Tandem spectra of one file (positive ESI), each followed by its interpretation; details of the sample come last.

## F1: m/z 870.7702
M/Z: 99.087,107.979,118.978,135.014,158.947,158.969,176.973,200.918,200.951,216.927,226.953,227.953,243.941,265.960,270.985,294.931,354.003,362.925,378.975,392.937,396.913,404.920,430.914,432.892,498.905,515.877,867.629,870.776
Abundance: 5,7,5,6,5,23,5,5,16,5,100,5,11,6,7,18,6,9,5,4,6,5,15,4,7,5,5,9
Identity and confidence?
Probably not a sample metabolite as such: salt cluster ion, C9H16O25P2Na9K2+. Confidence 0.59. Elutes at 12.1 min.

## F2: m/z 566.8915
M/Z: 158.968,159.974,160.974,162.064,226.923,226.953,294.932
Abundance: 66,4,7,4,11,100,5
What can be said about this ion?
Probably not a sample metabolite as such: salt cluster ion, C8O8F12Na5+. Confidence 0.86. Elutes at 11.9 min.

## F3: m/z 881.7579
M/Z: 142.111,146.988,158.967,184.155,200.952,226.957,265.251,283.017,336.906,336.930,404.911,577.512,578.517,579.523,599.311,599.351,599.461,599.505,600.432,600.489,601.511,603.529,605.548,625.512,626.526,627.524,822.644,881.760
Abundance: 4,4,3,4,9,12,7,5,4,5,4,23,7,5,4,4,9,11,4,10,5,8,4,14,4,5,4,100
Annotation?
Tentative composition C57H101O6+. Elutes at 8.7 min.

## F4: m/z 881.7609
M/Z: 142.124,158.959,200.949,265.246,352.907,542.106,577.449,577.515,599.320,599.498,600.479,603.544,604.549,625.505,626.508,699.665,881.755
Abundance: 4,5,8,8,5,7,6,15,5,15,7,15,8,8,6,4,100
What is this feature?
Tentative composition C55H102NaO6+. Elutes at 9.3 min.
Peaks:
m/z 881.755 C55H102NaO6+ precursor
m/z 603.544 C41H72NaO+
m/z 577.449 C35H61O6+

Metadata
Source given for the study: animalia
Mass spectrometer: maXis
Preparation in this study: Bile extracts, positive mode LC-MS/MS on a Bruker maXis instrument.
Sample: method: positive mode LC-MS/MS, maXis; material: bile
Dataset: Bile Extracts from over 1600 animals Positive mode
